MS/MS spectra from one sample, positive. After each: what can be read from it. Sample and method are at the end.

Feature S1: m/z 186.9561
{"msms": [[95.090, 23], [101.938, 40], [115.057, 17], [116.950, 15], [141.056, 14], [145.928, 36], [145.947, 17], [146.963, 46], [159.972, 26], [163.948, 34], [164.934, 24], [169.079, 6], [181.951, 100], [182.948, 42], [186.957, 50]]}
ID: Likely inorganic or metal-containing ion. A better scan would help confirm this. Retention time: 0.8 min.

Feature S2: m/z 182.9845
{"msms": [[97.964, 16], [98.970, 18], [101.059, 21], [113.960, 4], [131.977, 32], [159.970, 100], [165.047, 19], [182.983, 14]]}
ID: Likely inorganic or metal-containing ion. Retention time: 0.8 min.

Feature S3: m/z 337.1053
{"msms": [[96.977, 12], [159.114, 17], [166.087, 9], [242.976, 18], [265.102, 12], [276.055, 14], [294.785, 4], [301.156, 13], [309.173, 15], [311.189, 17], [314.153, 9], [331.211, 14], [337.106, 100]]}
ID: Composition C18H18NaO5+; not identified further. This ion alone may not settle the call. Retention time: 0.8 min.

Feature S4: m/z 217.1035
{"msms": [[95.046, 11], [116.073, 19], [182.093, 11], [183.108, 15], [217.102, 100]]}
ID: Ion formula probably C6H13N6O3+. A better scan would help confirm this. Retention time: 0.9 min.

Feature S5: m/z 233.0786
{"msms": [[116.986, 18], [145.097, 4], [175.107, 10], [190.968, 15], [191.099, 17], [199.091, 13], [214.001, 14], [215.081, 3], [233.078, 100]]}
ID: Ion formula probably C11H14NaO4+. A better scan would help confirm this. Retention time: 1.0 min.

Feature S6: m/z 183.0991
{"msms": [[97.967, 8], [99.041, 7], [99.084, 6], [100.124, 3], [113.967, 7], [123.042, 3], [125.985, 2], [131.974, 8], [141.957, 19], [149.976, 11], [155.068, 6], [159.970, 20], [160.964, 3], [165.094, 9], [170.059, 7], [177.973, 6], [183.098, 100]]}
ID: Likely inorganic or metal-containing ion. A better scan would help confirm this. Retention time: 1.0 min.

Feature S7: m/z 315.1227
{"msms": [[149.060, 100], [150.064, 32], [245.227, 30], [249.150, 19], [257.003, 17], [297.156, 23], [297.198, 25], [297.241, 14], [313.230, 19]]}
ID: Ion formula probably C18H19O5+. Much of the strong signal is not assigned to this ion. Retention time: 1.2 min.

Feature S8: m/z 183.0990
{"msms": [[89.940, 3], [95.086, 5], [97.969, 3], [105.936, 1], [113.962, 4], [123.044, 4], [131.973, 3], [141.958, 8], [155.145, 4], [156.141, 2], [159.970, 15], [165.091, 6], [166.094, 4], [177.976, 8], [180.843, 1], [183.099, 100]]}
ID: Ion formula probably C6H11N6O+. A better scan would help confirm this. Retention time: 1.4 min.

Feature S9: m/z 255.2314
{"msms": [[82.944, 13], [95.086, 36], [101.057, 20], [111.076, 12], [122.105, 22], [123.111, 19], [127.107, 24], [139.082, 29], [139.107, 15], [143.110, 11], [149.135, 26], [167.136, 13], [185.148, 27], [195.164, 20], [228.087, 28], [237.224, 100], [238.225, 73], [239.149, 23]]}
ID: C16H31O2+; most likely C16H30O2 as [M+H]+. No structure assigned. Much of the strong signal is not assigned to this ion. Retention time: 1.4 min.

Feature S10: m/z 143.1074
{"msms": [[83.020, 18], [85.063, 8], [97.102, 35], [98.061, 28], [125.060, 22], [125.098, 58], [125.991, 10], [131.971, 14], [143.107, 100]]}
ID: Ion formula probably C8H15O2+. Retention time: 1.5 min.

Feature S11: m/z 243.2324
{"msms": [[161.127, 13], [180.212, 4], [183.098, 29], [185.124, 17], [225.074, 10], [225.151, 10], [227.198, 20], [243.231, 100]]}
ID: Ion formula probably C15H31O2+. A better scan would help confirm this. Retention time: 1.5 min.

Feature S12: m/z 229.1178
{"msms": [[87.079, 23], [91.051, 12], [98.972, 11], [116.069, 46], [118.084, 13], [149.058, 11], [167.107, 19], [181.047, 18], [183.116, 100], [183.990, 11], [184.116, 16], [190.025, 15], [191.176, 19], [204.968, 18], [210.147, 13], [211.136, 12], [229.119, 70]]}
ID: Ion formula probably C10H17N2O4+. A better scan would help confirm this. Retention time: 1.5 min.

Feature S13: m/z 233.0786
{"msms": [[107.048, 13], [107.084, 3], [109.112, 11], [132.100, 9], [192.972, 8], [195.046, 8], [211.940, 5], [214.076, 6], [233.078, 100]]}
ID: Ion formula probably C11H14NaO4+. A better scan would help confirm this. Retention time: 1.6 min.

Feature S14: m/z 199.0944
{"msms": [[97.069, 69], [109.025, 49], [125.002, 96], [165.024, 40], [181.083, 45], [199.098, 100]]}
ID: Ion formula probably C10H15O4+. A better scan would help confirm this. Much of the strong signal is not assigned to this ion. Retention time: 1.8 min.

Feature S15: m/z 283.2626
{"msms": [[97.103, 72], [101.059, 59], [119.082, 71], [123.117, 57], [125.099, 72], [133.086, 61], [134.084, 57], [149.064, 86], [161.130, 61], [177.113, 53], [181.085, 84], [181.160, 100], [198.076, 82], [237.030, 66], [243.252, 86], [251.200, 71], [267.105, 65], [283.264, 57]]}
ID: Composition C18H35O2+; not identified further. Much of the strong signal is not assigned to this ion. Retention time: 1.9 min.

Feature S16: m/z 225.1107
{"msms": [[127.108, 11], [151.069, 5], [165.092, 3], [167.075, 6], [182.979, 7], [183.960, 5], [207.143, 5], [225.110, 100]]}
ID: Ion formula probably C12H17O4+. A better scan would help confirm this. Retention time: 1.9 min.

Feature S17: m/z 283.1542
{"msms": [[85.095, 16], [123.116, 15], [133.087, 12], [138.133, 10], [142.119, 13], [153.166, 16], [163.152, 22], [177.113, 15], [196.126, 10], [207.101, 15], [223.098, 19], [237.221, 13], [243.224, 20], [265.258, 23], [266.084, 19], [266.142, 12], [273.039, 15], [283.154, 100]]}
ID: Ion formula probably C15H23O5+. A better scan would help confirm this. Retention time: 1.9 min.

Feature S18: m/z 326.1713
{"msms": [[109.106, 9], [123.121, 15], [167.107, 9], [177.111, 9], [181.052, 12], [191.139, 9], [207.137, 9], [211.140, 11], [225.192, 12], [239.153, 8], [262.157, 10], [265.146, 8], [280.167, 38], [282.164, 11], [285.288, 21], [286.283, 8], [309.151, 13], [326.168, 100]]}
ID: Ion formula probably C15H24N3O5+. A better scan would help confirm this. Retention time: 1.9 min.

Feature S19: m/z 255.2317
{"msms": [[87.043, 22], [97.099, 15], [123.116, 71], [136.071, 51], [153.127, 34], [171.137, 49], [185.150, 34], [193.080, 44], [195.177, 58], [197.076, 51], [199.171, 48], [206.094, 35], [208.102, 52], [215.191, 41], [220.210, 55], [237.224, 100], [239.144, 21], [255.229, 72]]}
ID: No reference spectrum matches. Formula: undetermined. Small ions: 123.116 C9H15+, 87.043 C4H7O2+. Retention time: 2.0 min.

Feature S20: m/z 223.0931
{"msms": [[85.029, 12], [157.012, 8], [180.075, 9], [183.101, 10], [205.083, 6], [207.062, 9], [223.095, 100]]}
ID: Ion formula probably C10H16NaO4+. Retention time: 2.0 min.
Chance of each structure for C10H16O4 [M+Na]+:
  1,4,9,12-tetraoxadispiro[4.2.48.25]tetradecane, C1COC2(CCC3(CC2)OCCO3)O1 0.12
  something else 0.88
Assigned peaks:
  85.029: C4H5O2+
  183.101: C10H15O3+ loss of HNaO
  205.083: C10H14NaO3+ loss of H2O
  207.062: C9H12NaO4+ loss of CH4
  223.095: precursor

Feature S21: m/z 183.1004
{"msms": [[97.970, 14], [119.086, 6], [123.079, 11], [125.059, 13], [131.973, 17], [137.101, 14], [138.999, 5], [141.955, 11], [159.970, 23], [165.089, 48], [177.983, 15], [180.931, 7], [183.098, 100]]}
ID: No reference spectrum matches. Formula: undetermined. Mass differences fit H2O to 165.089, C2H4O2 to 123.079. Small ions: 119.086 C9H11+. Retention time: 2.0 min.

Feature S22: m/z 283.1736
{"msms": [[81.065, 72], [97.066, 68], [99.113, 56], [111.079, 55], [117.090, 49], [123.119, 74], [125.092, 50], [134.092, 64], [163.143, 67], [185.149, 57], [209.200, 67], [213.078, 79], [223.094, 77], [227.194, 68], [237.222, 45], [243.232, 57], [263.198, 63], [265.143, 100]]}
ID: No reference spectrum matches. Formula: undetermined. Small ions: 163.143 C7H19N2O2+, 97.066 C6H9O+. Retention time: 2.0 min.

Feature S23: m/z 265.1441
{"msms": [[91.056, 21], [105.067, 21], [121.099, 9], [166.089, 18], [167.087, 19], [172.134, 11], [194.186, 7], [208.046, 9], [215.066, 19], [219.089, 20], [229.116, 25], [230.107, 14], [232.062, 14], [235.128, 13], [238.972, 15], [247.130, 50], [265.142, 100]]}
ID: Composition C15H21O4+; not identified further. A better scan would help confirm this. Retention time: 2.1 min.

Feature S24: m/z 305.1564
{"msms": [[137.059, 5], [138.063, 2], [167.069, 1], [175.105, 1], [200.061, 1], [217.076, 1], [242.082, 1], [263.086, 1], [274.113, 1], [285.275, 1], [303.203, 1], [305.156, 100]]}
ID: Composition C12H26NaO7+; not identified further. This ion alone may not settle the call. Retention time: 2.1 min.

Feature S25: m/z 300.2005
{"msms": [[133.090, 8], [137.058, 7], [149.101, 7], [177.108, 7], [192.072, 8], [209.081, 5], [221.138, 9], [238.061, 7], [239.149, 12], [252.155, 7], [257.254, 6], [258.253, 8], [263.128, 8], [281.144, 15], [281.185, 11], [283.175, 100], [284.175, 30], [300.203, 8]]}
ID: Ion formula probably C12H30NO7+. This ion alone may not settle the call. Retention time: 2.1 min.
Assigned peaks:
  221.138: C10H21O5+ loss of C2H9NO2
  239.149: C10H23O6+ loss of C2H7NO
  283.175: C12H27O7+ loss of NH3
  300.203: precursor

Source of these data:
Source: Homo sapiens
Mass spectrometer: maXis
Preparation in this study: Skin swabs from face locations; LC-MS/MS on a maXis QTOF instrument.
Treatment: Colgate facial cleanser
Time: day 1, 24 hours after first use
Material: facial skin swab
Title: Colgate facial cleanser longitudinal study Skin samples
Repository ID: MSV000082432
